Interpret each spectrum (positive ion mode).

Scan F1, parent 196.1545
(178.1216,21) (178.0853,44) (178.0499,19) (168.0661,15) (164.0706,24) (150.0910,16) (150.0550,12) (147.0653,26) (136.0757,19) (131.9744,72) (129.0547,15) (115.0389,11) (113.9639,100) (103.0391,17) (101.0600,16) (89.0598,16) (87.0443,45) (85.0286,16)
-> Ion formula probably C8H22NO4+. This ion alone may not settle the call. RT = 1.1 min

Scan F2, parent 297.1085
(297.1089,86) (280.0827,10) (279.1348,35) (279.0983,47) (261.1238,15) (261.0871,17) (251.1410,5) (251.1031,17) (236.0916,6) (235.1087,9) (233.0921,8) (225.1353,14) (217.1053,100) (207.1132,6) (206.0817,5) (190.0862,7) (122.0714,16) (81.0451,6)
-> The ion is C13H17N2O6+. RT = 1.1 min

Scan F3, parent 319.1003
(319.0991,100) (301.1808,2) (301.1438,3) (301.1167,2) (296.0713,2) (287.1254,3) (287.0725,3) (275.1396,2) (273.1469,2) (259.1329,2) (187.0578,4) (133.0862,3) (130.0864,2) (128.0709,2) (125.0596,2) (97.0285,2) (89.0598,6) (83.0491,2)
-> Ion formula probably C11H20NaO9+. RT = 1.0 min

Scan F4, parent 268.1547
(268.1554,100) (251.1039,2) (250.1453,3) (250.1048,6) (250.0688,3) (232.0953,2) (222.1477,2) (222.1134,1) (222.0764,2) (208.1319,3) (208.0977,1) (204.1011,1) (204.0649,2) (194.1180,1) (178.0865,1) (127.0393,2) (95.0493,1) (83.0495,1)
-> The ion is C14H22NO4+. This ion alone may not settle the call. RT = 1.2 min

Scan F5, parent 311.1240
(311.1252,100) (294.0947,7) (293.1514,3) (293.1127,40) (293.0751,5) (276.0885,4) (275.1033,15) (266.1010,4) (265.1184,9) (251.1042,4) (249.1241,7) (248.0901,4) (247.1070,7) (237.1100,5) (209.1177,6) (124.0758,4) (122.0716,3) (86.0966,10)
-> Likely formula C14H18N2O6 ([M+H]+, ion C14H19N2O6+). RT = 1.3 min.
Annotated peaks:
- 86.0966 C5H12N+
- 124.0758 C7H10NO+
- 209.1177 C12H17O3+
- 247.1070 C13H15N2O3+
- 249.1241 C13H17N2O3+
- 265.1184 C13H17N2O4+
- 275.1033 C14H15N2O4+
- 293.1127 C14H17N2O5+
- 311.1252 precursor

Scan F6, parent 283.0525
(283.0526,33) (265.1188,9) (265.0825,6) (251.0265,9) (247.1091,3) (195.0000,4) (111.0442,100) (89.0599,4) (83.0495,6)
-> Formula candidates: C17H12ClO2+ 0.53. If C17H12ClO2+: peaks explained: 251.0265 C16H8ClO+, 111.0442 C6H7O2+, 83.0495 C5H7O+. RT = 1.2 min

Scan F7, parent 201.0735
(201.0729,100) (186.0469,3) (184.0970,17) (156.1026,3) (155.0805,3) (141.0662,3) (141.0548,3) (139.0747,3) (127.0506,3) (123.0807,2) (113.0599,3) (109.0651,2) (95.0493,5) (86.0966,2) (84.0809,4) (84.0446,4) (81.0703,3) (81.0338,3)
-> Low-mass fragments fit 141.0662 C6H9N2O2+, 127.0506 C5H7N2O2+, 84.0446 C4H6NO+. Commonly read as 84.0446 (glutamate or glutamine fragment), though other structures fit. RT = 1.0 min

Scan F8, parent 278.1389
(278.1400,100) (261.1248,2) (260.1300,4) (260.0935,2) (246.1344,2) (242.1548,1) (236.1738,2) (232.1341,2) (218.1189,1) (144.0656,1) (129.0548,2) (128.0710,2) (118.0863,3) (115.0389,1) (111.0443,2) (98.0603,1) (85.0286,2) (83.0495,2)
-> The ion is C15H20NO4+. RT = 1.3 min.
Annotated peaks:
- 83.0495 C5H7O+
- 85.0286 C4H5O2+
- 98.0603 C5H8NO+
- 111.0443 C6H7O2+
- 115.0389 C5H7O3+
- 118.0863 C5H12NO2+
- 128.0710 C6H10NO2+
- 129.0548 C6H9O3+
- 144.0656 C6H10NO3+
- 232.1341 C14H18NO2+
- 278.1400 precursor

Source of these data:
Source given for the study: environmental samples
MS platform: Q Exactive
Study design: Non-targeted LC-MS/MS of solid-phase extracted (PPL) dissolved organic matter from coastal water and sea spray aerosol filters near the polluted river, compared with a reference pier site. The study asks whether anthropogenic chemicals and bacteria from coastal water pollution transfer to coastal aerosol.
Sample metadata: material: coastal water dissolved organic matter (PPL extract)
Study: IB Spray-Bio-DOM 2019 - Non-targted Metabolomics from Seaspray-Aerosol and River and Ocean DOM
